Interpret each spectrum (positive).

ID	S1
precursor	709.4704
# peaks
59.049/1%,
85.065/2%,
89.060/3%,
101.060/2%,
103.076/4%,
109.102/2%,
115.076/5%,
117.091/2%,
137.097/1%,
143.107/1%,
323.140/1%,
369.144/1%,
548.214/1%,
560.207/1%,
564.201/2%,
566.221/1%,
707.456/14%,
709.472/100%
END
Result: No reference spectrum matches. No confident formula. Small ions: 143.107 C8H15O2+, 137.097 C9H13O+, 117.091 C6H13O2+, 115.076 C6H11O2+, 109.102 C8H13+, 103.076 C5H11O2+, 101.060 C5H9O2+, 89.060 C4H9O2+, 85.065 C5H9O+, 59.049 C3H7O+. Elutes at 1346 s.

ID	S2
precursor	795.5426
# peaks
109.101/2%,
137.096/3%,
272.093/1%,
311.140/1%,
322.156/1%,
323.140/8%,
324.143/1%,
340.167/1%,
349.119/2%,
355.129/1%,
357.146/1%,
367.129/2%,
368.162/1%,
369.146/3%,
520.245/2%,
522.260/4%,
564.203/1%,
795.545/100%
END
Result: Best ion formula, uncertain: C39H80NaO14+. Another ion of the same compound would help confirm this. Elutes at 1348 s.

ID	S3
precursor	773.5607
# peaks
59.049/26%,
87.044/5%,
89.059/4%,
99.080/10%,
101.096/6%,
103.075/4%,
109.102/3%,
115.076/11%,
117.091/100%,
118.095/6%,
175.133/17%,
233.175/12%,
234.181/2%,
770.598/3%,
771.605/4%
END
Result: [M+H]+ of C39H80O14; best candidate, uncertain: CC(O)COC(C)COC(C)COC(C)COC(C)COC(C)COC(C)COC(C)COC(C)COC(C)COC(C)COC(C)COC(C)CO. Likely class: Organooxygen compounds. Elutes at 1349 s.
Structure candidates for C39H80O14 [M+H]+, most likely first: CC(O)COC(C)COC(C)COC(C)COC(C)COC(C)COC(C)COC(C)COC(C)COC(C)COC(C)COC(C)COC(C)CO: 0.61; none of these: 0.39
Annotated peaks: 233.175 C12H25O4+; 175.133 C9H19O3+; 117.091 C6H13O2+; 115.076 C6H11O2+; 101.096 C6H13O+; 99.080 C6H11O+; 87.044 C4H7O2+; 59.049 C3H7O+

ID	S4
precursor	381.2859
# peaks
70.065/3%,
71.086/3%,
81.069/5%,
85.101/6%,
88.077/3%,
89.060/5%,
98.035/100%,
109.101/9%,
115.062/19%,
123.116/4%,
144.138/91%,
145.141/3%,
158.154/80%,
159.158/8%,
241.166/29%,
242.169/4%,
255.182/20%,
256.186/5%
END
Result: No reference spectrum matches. Formula candidates: C20H37N4O3+ 0.42. Small ions: 158.154 C9H20NO+, 144.138 C8H18NO+, 109.101 C8H13+, 98.035 C3H4N3O+, 85.101 C6H13+. Elutes at 1351 s.

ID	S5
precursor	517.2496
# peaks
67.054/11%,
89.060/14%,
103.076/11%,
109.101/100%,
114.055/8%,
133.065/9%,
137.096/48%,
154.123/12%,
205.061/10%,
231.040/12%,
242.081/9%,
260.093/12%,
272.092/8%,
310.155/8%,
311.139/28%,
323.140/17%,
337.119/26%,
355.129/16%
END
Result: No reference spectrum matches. No confident formula. Small ions: 154.123 C9H16NO+, 137.096 C9H13O+, 114.055 C5H8NO2+, 109.101 C8H13+, 103.076 C5H11O2+, 89.060 C4H9O2+, 67.054 C5H7+. Elutes at 1352 s.

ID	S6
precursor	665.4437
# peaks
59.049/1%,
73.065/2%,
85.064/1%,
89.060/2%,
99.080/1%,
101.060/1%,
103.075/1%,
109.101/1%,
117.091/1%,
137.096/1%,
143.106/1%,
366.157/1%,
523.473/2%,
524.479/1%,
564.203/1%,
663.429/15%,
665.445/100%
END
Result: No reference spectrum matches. Formula candidates: C38H65O7S+ 0.09. Small ions: 117.091 C6H13O2+, 109.101 C8H13+, 103.075 C5H11O2+, 101.060 C5H9O2+, 89.060 C4H9O2+, 73.065 C4H9O+. Elutes at 1356 s.

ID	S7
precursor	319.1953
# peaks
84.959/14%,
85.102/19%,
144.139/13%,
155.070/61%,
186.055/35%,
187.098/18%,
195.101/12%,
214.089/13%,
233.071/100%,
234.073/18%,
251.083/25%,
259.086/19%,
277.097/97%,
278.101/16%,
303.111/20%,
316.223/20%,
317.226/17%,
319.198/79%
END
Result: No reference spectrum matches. No confident formula. Small ions: 85.102 C6H13+. Elutes at 1364 s.

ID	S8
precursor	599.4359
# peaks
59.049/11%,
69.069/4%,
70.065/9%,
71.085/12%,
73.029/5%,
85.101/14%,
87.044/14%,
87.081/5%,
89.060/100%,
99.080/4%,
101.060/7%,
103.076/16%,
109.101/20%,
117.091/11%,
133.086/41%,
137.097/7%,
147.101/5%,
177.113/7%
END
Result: [M+H]+ of C30H62O11; a weak lead is PPG (10), CC(O)COC(C)COC(C)COC(C)COC(C)COC(C)COC(C)COC(C)COC(C)COC(C)CO or something close to it. The call may need more than this one scan. Elutes at 1365 s.
Structure candidates for C30H62O11 [M+H]+, most likely first: PPG (10), CC(O)COC(C)COC(C)COC(C)COC(C)COC(C)COC(C)COC(C)COC(C)COC(C)CO: 0.32; CC(O)COC(C)COC(C)COC(C)COC(C)COCC(C)OCC(C)OCC(C)OCC(C)OCC(C)O: 0.06; none of these: 0.62
Annotated peaks: 177.113 C8H17O4+; 137.097 C9H13O+; 133.086 C6H13O3+; 117.091 C6H13O2+; 109.101 C8H13+; 103.076 C5H11O2+; 101.060 C5H9O2+; 99.080 C6H11O+; 89.060 C4H9O2+; 87.081 C5H11O+; 87.044 C4H7O2+; 85.101 C6H13+; 73.029 C3H5O2+; 71.085 C5H11+; 69.069 C5H9+; 59.049 C3H7O+

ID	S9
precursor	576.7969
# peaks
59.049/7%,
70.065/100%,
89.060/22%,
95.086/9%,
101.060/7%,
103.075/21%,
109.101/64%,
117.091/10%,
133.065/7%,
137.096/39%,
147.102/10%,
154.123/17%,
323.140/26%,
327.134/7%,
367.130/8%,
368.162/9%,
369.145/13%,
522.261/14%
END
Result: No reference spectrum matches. No confident formula. Small ions: 154.123 C9H16NO+, 147.102 C7H15O3+, 137.096 C9H13O+, 117.091 C6H13O2+, 109.101 C8H13+, 103.075 C5H11O2+, 101.060 C5H9O2+, 95.086 C7H11+, 89.060 C4H9O2+, 70.065 C4H8N+, 59.049 C3H7O+. Elutes at 1366 s.

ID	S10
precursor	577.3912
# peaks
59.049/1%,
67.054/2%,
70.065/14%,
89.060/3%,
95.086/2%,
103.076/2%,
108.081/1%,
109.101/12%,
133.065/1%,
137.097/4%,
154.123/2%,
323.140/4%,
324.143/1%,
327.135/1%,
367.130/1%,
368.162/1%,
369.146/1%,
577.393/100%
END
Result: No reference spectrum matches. No confident formula. Small ions: 154.123 C9H16NO+, 137.097 C9H13O+, 109.101 C8H13+, 108.081 C7H10N+, 103.076 C5H11O2+, 95.086 C7H11+, 89.060 C4H9O2+, 70.065 C4H8N+, 67.054 C5H7+, 59.049 C3H7O+. Elutes at 1369 s.

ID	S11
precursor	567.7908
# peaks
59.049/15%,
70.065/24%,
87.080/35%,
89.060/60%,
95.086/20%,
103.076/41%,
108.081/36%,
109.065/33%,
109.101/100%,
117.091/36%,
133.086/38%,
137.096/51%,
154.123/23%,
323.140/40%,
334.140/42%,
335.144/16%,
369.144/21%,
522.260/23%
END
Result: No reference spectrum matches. No confident formula. Small ions: 154.123 C9H16NO+, 137.096 C9H13O+, 133.086 C6H13O3+, 117.091 C6H13O2+, 109.101 C8H13+, 109.065 C7H9O+, 108.081 C7H10N+, 103.076 C5H11O2+, 95.086 C7H11+, 89.060 C4H9O2+, 87.080 C5H11O+, 70.065 C4H8N+, 59.049 C3H7O+. Elutes at 1369 s.

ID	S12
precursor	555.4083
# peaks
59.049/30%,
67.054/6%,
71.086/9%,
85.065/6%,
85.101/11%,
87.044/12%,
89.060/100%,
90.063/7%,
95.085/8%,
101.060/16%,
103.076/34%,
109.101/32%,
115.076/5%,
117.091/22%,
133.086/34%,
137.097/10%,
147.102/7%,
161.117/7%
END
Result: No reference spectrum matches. Formula candidates: C28H59O10+ 0.11. Small ions: 147.102 C7H15O3+, 137.097 C9H13O+, 133.086 C6H13O3+, 117.091 C6H13O2+, 109.101 C8H13+, 103.076 C5H11O2+, 101.060 C5H9O2+, 95.085 C7H11+, 89.060 C4H9O2+, 87.044 C4H7O2+, 85.101 C6H13+, 85.065 C5H9O+, 71.086 C5H11+, 67.054 C5H7+, 59.049 C3H7O+. Elutes at 1374 s.

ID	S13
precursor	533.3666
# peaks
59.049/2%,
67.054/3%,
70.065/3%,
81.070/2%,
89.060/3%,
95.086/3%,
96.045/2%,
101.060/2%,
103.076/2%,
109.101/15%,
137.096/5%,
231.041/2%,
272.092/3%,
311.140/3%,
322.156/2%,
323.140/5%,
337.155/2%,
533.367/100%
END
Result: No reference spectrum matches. No confident formula. Small ions: 137.096 C9H13O+, 109.101 C8H13+, 103.076 C5H11O2+, 101.060 C5H9O2+, 96.045 C5H6NO+, 95.086 C7H11+, 89.060 C4H9O2+, 81.070 C6H9+, 70.065 C4H8N+, 67.054 C5H7+, 59.049 C3H7O+. Elutes at 1375 s.

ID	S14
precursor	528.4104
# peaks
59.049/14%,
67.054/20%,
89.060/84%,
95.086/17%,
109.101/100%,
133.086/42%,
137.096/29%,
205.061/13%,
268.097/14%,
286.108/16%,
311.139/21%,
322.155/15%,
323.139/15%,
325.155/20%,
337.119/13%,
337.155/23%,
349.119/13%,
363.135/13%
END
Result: Ion C26H58NO9+, likely [M+NH4]+ of C26H54O9; structure open. Elutes at 1378 s.
Structure candidates for C26H54O9 [M+NH4]+, most likely first: CCCCCCCCCCOCCOCCOCCOCCOCCOCCOCCOCCO: 0.38; CCCCCCCCCCC(O)COCCOCCOCCOCCOCCOCCOCCO: 0.06; none of these: 0.56
Annotated peaks: 137.096 C9H13O+; 133.086 C6H13O3+; 109.101 C8H13+; 95.086 C7H11+; 89.060 C4H9O2+; 67.054 C5H7+; 59.049 C3H7O+

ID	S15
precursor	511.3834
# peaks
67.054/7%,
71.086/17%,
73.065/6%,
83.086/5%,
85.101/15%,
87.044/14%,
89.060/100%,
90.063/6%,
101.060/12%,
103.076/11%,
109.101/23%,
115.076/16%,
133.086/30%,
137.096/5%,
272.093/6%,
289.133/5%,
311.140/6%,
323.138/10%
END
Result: Best ion formula, uncertain: C26H55O9+. Elutes at 1380 s.
Structure candidates for C26H54O9 [M+H]+, most likely first: CCCCCCCCCCOCCOCCOCCOCCOCCOCCOCCOCCO: 0.22; none of these: 0.78
Annotated peaks: 137.096 C9H13O+; 133.086 C6H13O3+; 115.076 C6H11O2+; 109.101 C8H13+; 103.076 C5H11O2+; 101.060 C5H9O2+; 89.060 C4H9O2+; 87.044 C4H7O2+; 85.101 C6H13+; 83.086 C6H11+; 73.065 C4H9O+; 71.086 C5H11+; 67.054 C5H7+

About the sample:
Organism or sample type: Streptomyces
Instrument: maXis
Preparation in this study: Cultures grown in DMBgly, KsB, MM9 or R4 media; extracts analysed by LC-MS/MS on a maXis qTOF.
Medium: R4
Strain: SW4
Study: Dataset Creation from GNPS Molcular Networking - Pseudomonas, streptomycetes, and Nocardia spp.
